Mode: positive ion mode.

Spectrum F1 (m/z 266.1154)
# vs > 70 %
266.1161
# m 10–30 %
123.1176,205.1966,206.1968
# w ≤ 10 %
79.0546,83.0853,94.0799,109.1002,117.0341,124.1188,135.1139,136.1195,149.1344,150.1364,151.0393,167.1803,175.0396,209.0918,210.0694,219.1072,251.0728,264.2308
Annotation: Composition C15H17NNaO2+; not identified further. Another ion of the same compound would help confirm this. Retention time: 4.8 min.

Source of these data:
Organism: Citrus sinensis
Acquired on: maXis 4G
Preparation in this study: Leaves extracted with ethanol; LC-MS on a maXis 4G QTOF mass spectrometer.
Sample metadata: extract: ethanol; material: leaf; method: maXis 4G LC-MS
Project: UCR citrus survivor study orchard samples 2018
